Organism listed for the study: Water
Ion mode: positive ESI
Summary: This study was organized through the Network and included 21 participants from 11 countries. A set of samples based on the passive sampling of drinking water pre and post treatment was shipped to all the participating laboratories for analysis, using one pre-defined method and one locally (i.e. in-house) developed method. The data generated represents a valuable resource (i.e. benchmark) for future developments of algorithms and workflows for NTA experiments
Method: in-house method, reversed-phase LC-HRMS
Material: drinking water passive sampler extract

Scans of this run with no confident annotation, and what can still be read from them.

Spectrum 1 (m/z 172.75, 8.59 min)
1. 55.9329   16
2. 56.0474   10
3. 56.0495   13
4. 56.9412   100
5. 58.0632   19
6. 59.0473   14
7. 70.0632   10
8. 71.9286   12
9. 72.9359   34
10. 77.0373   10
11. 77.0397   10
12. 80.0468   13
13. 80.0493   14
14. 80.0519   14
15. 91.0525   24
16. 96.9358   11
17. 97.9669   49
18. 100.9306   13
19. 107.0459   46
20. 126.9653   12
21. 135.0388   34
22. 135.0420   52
Likely inorganic or metal-containing ion. A better scan would help confirm this.

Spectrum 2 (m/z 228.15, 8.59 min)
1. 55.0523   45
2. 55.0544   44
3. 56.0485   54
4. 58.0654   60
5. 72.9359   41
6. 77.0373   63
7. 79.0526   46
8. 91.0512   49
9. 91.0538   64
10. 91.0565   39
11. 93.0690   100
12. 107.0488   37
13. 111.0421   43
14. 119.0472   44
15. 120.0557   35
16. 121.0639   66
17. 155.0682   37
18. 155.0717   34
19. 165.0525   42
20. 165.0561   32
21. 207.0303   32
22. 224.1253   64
Fragments with one fitting formula: 120.0557 C6H6N3+, 91.0538 C7H7+, 58.0654 C3H8N+, 55.0544 C4H7+. Commonly read as 91.0538 (benzyl or tropylium), though other structures fit. Formula: undetermined. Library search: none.

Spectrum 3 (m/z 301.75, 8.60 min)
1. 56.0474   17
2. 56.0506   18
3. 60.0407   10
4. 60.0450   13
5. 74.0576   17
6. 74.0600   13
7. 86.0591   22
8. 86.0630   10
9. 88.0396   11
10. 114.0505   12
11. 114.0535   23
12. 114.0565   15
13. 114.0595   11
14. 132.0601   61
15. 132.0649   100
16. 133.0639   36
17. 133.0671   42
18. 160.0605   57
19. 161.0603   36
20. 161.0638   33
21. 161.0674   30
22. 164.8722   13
Fragments with one fitting formula: 88.0396 C3H6NO2+, 74.0600 C3H8NO+. Formula: undetermined. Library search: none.

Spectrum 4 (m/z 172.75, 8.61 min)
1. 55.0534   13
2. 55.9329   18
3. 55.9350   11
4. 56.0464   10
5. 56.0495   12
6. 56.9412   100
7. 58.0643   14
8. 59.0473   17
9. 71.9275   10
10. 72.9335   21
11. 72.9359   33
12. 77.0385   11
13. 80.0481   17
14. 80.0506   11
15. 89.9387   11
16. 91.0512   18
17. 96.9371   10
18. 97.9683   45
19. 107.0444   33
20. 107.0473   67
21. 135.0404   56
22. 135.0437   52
Likely inorganic or metal-containing ion. A better scan would help confirm this.

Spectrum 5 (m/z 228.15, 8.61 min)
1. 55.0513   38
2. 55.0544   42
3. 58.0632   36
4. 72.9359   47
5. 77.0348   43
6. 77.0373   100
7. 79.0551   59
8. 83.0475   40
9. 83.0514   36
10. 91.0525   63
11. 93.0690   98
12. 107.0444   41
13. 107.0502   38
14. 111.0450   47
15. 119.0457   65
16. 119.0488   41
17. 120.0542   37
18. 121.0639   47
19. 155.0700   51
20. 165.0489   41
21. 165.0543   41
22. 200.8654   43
Fragments with one fitting formula: 55.0544 C4H7+. Formula: undetermined. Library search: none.

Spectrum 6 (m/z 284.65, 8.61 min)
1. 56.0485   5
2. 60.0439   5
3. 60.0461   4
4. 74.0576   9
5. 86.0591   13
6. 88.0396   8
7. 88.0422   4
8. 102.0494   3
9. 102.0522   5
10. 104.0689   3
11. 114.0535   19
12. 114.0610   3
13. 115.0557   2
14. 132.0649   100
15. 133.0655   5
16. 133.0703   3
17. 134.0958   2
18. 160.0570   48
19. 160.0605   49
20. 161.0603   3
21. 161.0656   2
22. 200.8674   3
Formula: undetermined. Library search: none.

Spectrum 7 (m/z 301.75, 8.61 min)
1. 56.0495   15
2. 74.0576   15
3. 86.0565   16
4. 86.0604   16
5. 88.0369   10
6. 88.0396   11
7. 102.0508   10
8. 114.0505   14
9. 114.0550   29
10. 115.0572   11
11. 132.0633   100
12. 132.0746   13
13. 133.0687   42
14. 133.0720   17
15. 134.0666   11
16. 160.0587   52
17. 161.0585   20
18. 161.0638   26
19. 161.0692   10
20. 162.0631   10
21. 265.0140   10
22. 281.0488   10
Fragments with one fitting formula: 88.0396 C3H6NO2+, 86.0604 C4H8NO+, 56.0495 C3H6N+. Formula: undetermined. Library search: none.

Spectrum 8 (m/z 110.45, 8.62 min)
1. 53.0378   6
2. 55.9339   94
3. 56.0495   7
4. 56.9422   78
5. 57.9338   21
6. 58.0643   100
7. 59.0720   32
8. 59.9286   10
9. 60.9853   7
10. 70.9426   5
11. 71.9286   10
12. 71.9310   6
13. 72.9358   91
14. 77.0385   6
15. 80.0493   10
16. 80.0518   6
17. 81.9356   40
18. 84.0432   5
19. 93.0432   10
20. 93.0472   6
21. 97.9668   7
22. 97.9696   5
Formula: undetermined. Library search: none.

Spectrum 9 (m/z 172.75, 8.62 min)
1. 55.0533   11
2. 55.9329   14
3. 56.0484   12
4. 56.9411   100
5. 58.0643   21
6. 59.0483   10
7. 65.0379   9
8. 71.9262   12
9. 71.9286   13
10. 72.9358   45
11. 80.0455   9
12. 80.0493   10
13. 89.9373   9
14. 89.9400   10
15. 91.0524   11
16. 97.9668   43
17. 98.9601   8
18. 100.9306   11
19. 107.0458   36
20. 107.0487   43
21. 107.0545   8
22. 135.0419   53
Likely inorganic or metal-containing ion.

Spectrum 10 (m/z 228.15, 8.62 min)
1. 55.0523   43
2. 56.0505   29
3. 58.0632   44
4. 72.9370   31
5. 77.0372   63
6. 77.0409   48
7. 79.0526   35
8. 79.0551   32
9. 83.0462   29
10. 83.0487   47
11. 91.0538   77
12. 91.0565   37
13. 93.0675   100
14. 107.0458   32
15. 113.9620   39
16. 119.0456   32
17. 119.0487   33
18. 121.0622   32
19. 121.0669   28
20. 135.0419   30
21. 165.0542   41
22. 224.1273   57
Formula: undetermined. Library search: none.

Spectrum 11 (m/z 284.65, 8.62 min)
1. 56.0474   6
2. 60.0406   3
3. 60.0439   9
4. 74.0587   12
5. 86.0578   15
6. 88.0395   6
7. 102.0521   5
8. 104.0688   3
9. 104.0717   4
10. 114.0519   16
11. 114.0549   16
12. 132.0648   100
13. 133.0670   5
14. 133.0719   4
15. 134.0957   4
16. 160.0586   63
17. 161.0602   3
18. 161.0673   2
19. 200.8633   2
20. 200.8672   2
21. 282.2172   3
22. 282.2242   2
Formula: undetermined. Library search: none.

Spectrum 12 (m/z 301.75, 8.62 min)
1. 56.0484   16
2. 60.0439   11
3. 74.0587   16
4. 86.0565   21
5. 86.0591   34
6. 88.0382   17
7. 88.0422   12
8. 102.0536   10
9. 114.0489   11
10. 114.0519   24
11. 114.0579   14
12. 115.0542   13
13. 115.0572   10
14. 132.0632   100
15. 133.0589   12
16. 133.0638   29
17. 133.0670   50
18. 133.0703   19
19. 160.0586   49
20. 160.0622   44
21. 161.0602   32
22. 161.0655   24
Formula: undetermined. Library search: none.

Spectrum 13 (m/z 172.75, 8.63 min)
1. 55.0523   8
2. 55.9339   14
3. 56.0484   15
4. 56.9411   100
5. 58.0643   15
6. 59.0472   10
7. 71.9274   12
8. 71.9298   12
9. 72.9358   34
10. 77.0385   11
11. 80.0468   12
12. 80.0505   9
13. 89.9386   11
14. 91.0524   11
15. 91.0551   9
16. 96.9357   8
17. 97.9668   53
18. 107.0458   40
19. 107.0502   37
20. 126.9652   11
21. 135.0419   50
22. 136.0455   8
Likely inorganic or metal-containing ion.

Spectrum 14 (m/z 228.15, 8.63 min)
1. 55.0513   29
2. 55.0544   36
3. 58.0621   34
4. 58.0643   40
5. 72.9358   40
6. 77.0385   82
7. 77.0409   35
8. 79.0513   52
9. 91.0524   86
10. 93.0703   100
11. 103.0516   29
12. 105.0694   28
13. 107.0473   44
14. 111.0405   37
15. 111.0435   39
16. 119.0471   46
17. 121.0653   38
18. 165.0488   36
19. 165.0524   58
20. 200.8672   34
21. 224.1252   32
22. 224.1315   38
Fragments with one fitting formula: 93.0703 C7H9+, 77.0385 C6H5+, 55.0544 C4H7+. Formula: undetermined. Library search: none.

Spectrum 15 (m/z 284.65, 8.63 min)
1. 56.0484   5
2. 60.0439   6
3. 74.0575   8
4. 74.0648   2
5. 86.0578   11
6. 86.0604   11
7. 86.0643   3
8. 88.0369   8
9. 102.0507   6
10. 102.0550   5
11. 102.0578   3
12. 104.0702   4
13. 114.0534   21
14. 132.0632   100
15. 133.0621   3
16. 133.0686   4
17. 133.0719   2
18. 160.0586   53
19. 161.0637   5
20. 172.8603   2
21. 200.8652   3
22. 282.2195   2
Formula: undetermined. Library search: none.
